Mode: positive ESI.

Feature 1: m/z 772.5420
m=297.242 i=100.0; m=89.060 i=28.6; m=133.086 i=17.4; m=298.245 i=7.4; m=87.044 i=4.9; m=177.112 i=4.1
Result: C38H78NO14+; most likely C38H74O14 as [M+NH4]+. No structure assigned. Estimated probability 0.87. It comes off at 378 s.
Chance of each structure for C38H74O14 [M+NH4]+: O=C(O)CCCCCCCCCCCCCCCCC(=O)OCCOCCOCCOCCOCCOCCOCCOCCOCCOCCO (in silico), p=0.05; O=CCCCCCCCCCCCCCCC(=O)OCCOCCOCCOCCOCCOCCOCCOCCOCCOCCOCCO (in silico), p=0.05; something else, p=0.90
Assigned peaks: 297.242 C18H33O3+; 177.112 C8H17O4+; 89.060 C4H9O2+; 87.044 C4H7O2+

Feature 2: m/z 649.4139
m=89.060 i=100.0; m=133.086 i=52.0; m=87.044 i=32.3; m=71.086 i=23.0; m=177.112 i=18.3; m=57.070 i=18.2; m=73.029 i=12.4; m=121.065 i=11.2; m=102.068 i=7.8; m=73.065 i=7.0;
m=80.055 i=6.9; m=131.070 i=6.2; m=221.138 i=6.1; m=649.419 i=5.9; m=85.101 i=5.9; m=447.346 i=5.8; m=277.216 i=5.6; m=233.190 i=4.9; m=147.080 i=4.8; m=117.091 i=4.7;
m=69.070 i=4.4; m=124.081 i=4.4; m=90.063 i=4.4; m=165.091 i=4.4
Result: C31H62NaO12+; most likely C31H62O12 as [M+Na]+. No structure assigned. This ion alone may not settle the call. Estimated probability 0.83. It comes off at 378 s.
Assigned peaks: 649.419 precursor; 447.346 C28H47O4+; 277.216 C18H29O2+; 233.190 C16H25O+; 221.138 C10H21O5+; 177.112 C8H17O4+; 165.091 C10H13O2+; 147.080 C10H11O+; 131.070 C6H11O3+; 121.065 C8H9O+; 117.091 C6H13O2+; 89.060 C4H9O2+; 87.044 C4H7O2+; 85.101 C6H13+; 73.065 C4H9O+; 73.029 C3H5O2+; 71.086 C5H11+; 69.070 C5H9+; 57.070 C4H9+

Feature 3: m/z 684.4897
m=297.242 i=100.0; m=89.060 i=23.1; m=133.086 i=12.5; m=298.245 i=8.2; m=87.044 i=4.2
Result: C34H70NO12+; most likely C34H66O12 as [M+NH4]+. No structure assigned. Estimated probability 0.79. It comes off at 378 s.
Assigned peaks: 297.242 C18H33O3+; 89.060 C4H9O2+; 87.044 C4H7O2+

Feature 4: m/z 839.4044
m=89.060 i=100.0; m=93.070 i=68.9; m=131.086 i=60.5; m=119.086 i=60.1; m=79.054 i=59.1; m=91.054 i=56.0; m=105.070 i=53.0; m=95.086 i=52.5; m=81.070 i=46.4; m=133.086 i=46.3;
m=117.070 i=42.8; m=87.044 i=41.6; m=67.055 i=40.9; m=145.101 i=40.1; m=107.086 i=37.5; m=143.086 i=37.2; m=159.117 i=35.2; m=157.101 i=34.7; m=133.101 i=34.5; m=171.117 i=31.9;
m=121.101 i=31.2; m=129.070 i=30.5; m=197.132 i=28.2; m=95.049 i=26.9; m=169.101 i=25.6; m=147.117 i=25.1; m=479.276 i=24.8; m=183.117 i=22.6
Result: Small ions: 171.117 C13H15+, 169.101 C13H13+, 159.117 C12H15+, 157.101 C12H13+, 147.117 C11H15+, 145.101 C11H13+, 143.086 C11H11+, 131.086 C10H11+, 129.070 C10H9+, 121.101 C9H13+, 119.086 C9H11+, 117.070 C9H9+, 107.086 C8H11+, 105.070 C8H9+, 95.086 C7H11+, 95.049 C6H7O+, 93.070 C7H9+, 91.054 C7H7+, 89.060 C4H9O2+, 87.044 C4H7O2+, 81.070 C6H9+, 79.054 C6H7+, 67.055 C5H7+. Commonly read as 91.054 (benzyl or tropylium), 89.060 (polyethylene glycol unit), though other structures fit. It comes off at 379 s.

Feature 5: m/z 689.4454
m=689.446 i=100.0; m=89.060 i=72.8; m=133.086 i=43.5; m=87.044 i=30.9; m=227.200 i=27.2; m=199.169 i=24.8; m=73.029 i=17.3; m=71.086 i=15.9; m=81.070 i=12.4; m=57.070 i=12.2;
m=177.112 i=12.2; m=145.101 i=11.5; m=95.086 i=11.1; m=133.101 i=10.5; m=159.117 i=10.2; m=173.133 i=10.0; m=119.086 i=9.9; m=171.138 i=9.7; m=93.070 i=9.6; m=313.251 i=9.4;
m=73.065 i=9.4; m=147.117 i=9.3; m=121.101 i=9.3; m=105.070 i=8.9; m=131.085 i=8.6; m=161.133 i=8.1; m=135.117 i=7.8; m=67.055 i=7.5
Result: C34H66NaO12+; most likely C34H66O12 as [M+Na]+. No structure assigned. This ion alone may not settle the call. Estimated probability 0.72. It comes off at 379 s.
Assigned peaks: 689.446 precursor; 227.200 C14H27O2+; 199.169 C12H23O2+; 177.112 C8H17O4+; 173.133 C13H17+; 171.138 C10H19O2+; 161.133 C12H17+; 159.117 C12H15+; 147.117 C11H15+; 145.101 C11H13+; 135.117 C10H15+; 131.085 C10H11+; 121.101 C9H13+; 119.086 C9H11+; 105.070 C8H9+; 95.086 C7H11+; 93.070 C7H9+; 89.060 C4H9O2+; 87.044 C4H7O2+; 81.070 C6H9+; 73.065 C4H9O+; 73.029 C3H5O2+; 71.086 C5H11+; 67.055 C5H7+; 57.070 C4H9+

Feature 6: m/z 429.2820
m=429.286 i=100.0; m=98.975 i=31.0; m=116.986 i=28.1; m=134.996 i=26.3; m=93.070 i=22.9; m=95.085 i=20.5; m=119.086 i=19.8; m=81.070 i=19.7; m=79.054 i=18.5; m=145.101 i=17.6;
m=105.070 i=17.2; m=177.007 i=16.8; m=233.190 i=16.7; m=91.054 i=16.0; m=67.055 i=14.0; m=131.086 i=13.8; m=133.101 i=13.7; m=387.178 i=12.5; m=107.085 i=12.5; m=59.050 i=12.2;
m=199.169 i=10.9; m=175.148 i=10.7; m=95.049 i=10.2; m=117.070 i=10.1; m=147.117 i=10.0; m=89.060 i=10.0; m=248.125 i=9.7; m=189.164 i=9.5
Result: Small ions: 147.117 C11H15+, 145.101 C11H13+, 131.086 C10H11+, 119.086 C9H11+, 117.070 C9H9+, 107.085 C8H11+, 105.070 C8H9+, 95.085 C7H11+, 95.049 C6H7O+, 93.070 C7H9+, 91.054 C7H7+, 89.060 C4H9O2+, 81.070 C6H9+, 79.054 C6H7+, 67.055 C5H7+, 59.050 C3H7O+. Commonly read as 91.054 (benzyl or tropylium), 89.060 (polyethylene glycol unit), though other structures fit. It comes off at 379 s.

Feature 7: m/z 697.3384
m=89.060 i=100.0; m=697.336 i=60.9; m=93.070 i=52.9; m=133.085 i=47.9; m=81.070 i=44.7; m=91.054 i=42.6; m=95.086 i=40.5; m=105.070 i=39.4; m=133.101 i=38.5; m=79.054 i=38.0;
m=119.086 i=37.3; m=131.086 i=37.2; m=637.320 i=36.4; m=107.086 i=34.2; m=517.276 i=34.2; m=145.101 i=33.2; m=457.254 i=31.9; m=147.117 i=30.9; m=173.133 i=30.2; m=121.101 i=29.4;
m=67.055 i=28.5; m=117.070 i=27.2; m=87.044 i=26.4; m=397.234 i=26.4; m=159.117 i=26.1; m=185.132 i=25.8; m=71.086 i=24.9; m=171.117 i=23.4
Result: Losses from the precursor: C2H4O2 to 637.320, C6H12O6 to 517.276. Small ions: 173.133 C13H17+, 171.117 C13H15+, 159.117 C12H15+, 147.117 C11H15+, 145.101 C11H13+, 131.086 C10H11+, 121.101 C9H13+, 119.086 C9H11+, 117.070 C9H9+, 107.086 C8H11+, 105.070 C8H9+, 95.086 C7H11+, 93.070 C7H9+, 91.054 C7H7+, 89.060 C4H9O2+, 87.044 C4H7O2+, 81.070 C6H9+, 79.054 C6H7+, 71.086 C5H11+, 67.055 C5H7+. Commonly read as 91.054 (benzyl or tropylium), 89.060 (polyethylene glycol unit), though other structures fit. Candidate ion formulas, none certain: C30H53N2O16+, score 0.31; C42H49O9+, score 0.16. It comes off at 379 s.

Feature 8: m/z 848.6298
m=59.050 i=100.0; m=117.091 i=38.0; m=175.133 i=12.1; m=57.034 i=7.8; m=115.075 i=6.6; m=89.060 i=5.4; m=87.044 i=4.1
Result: [M+NH4]+ of C42H86O15, probably CC(O)COC(C)COC(C)COC(C)COC(C)COC(C)COC(C)COC(C)COC(C)COC(C)COC(C)COC(C)COC(C)COC(C)CO. Class: Organooxygen compounds. Estimated probability 0.78. It comes off at 380 s.
Chance of each structure for C42H86O15 [M+NH4]+: CC(O)COC(C)COC(C)COC(C)COC(C)COC(C)COC(C)COC(C)COC(C)COC(C)COC(C)COC(C)COC(C)COC(C)CO, p=0.78; something else, p=0.22
Assigned peaks: 175.133 C9H19O3+; 117.091 C6H13O2+; 115.075 C6H11O2+; 89.060 C4H9O2+ (*COC(C)CO); 87.044 C4H7O2+; 59.050 C3H7O+; 57.034 C3H5O+

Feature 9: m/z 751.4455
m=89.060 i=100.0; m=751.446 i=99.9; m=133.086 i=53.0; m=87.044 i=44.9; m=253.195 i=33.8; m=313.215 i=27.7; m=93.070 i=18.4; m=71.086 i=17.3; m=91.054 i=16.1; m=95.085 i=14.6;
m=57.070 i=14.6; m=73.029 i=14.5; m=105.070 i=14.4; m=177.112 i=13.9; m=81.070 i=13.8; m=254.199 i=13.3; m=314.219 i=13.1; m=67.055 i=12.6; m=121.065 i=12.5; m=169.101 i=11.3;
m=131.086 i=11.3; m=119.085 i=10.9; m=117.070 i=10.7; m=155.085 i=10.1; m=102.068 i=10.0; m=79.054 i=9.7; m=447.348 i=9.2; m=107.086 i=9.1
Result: Small ions: 169.101 C13H13+, 155.085 C12H11+, 131.086 C10H11+, 121.065 C8H9O+, 119.085 C9H11+, 117.070 C9H9+, 107.086 C8H11+, 105.070 C8H9+, 95.085 C7H11+, 93.070 C7H9+, 91.054 C7H7+, 89.060 C4H9O2+, 87.044 C4H7O2+, 81.070 C6H9+, 79.054 C6H7+, 73.029 C3H5O2+, 71.086 C5H11+, 67.055 C5H7+, 57.070 C4H9+. Commonly read as 91.054 (benzyl or tropylium), 89.060 (polyethylene glycol unit), though other structures fit. It comes off at 381 s.

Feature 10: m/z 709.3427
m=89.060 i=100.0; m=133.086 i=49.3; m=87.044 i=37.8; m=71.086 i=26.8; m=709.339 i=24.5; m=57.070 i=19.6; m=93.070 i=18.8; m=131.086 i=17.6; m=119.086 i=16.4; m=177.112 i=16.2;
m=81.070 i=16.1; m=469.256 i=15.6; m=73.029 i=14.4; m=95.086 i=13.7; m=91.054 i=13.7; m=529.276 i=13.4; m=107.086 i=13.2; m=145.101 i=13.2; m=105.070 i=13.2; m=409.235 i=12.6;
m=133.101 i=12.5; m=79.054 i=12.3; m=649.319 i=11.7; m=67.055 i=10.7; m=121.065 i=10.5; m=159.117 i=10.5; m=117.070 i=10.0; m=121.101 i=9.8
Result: Small ions: 159.117 C12H15+, 145.101 C11H13+, 131.086 C10H11+, 121.101 C9H13+, 121.065 C8H9O+, 119.086 C9H11+, 117.070 C9H9+, 107.086 C8H11+, 105.070 C8H9+, 95.086 C7H11+, 93.070 C7H9+, 91.054 C7H7+, 89.060 C4H9O2+, 87.044 C4H7O2+, 81.070 C6H9+, 79.054 C6H7+, 73.029 C3H5O2+, 71.086 C5H11+, 67.055 C5H7+, 57.070 C4H9+. Commonly read as 89.060 (polyethylene glycol unit), though other structures fit. It comes off at 381 s.

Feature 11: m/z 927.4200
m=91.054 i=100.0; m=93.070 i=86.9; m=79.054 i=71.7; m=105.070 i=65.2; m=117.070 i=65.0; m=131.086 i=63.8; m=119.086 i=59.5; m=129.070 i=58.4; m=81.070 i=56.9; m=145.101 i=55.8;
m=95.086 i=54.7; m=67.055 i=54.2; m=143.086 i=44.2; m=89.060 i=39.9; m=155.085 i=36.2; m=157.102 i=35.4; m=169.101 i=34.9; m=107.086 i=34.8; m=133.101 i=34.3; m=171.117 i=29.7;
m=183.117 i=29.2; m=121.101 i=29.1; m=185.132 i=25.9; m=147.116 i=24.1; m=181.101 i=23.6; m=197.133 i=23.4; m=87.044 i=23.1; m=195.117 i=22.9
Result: Small ions: 171.117 C13H15+, 169.101 C13H13+, 157.102 C12H13+, 155.085 C12H11+, 147.116 C11H15+, 145.101 C11H13+, 143.086 C11H11+, 131.086 C10H11+, 129.070 C10H9+, 121.101 C9H13+, 119.086 C9H11+, 117.070 C9H9+, 107.086 C8H11+, 105.070 C8H9+, 95.086 C7H11+, 93.070 C7H9+, 91.054 C7H7+, 89.060 C4H9O2+, 87.044 C4H7O2+, 81.070 C6H9+, 79.054 C6H7+, 67.055 C5H7+. Commonly read as 91.054 (benzyl or tropylium), 89.060 (polyethylene glycol unit), though other structures fit. It comes off at 382 s.

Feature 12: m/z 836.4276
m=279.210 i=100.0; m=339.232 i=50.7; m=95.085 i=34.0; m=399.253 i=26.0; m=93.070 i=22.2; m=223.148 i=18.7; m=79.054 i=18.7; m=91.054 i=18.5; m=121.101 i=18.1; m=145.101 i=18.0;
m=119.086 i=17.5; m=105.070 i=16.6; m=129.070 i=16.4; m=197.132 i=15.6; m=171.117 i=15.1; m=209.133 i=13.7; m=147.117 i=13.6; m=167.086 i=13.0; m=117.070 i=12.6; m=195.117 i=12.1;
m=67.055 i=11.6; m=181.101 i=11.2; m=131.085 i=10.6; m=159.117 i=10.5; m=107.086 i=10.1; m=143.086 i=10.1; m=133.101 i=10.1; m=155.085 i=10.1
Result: Small ions: 171.117 C13H15+, 159.117 C12H15+, 155.085 C12H11+, 147.117 C11H15+, 145.101 C11H13+, 143.086 C11H11+, 131.085 C10H11+, 129.070 C10H9+, 121.101 C9H13+, 119.086 C9H11+, 117.070 C9H9+, 107.086 C8H11+, 105.070 C8H9+, 95.085 C7H11+, 93.070 C7H9+, 91.054 C7H7+, 79.054 C6H7+, 67.055 C5H7+. Commonly read as 91.054 (benzyl or tropylium), though other structures fit. It comes off at 382 s.

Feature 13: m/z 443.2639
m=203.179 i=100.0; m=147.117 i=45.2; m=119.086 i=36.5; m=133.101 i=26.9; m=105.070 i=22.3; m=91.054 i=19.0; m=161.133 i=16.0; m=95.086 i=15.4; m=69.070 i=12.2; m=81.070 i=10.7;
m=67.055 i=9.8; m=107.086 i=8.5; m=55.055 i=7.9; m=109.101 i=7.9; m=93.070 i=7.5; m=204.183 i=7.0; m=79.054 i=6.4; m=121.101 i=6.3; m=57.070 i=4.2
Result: C23H39O8+; most likely C23H38O8 as [M+H]+. No structure assigned. Estimated probability 0.78. It comes off at 384 s.
Chance of each structure for C23H38O8 [M+H]+: Cochliobolin E, CC(=O)OCC1C2C(COC3OC(CO)C(O)C(O)C3O)=C(C)C1(C)CCC2C(C)C, p=0.20; something else, p=0.80
Assigned peaks: 203.179 C15H23+; 161.133 C12H17+; 147.117 C11H15+; 121.101 C9H13+; 119.086 C9H11+; 109.101 C8H13+; 107.086 C8H11+; 105.070 C8H9+; 95.086 C7H11+; 93.070 C7H9+; 91.054 C7H7+; 81.070 C6H9+; 79.054 C6H7+; 69.070 C5H9+; 67.055 C5H7+; 57.070 C4H9+; 55.055 C4H7+

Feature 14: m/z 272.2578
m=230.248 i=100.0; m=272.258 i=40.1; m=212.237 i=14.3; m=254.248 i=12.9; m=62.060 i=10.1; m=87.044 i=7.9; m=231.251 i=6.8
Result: [M+H]+ of C16H33NO2; a weak lead is N-dodecyl-N-(2-hydroxyethyl)acetamide, CCCCCCCCCCCCN(CCO)C(C)=O or something close to it. Class: Carboxylic acids and derivatives. Estimated probability 0.69. It comes off at 385 s.
Chance of each structure for C16H33NO2 [M+H]+: N-dodecyl-N-(2-hydroxyethyl)acetamide, CCCCCCCCCCCCN(CCO)C(C)=O, p=0.69; something else, p=0.31
Assigned peaks: 272.258 precursor; 254.248 C16H32NO+; 230.248 C14H32NO+; 212.237 C14H30N+; 87.044 C4H7O2+; 62.060 C2H8NO+

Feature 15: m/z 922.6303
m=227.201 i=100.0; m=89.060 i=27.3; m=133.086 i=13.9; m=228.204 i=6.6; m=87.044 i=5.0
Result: [M+NH4]+ of C44H88O18; a weak lead is CCCCCCCCCCCC(=O)OCCOCCOCCOCCOCCOCCOCCOCCOCCOCCOCCOCCOCCOCCOCCOCCO or something close to it. Class: Fatty Acyls. Estimated probability 0.53. It comes off at 392 s.
Chance of each structure for C44H88O18 [M+NH4]+: CCCCCCCCCCCC(=O)OCCOCCOCCOCCOCCOCCOCCOCCOCCOCCOCCOCCOCCOCCOCCOCCO, p=0.53; something else, p=0.47
Assigned peaks: 227.201 C14H27O2+; 89.060 C4H9O2+; 87.044 C4H7O2+

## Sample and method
Organism: Homo sapiens
Instrument: Q Exactive
Study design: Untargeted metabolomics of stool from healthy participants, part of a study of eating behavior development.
Method: C18 RP-UHPLC, Q Exactive, positive mode
Extract: ethanol-water (9:1)
Material: stool
Clinical group: healthy
Dataset: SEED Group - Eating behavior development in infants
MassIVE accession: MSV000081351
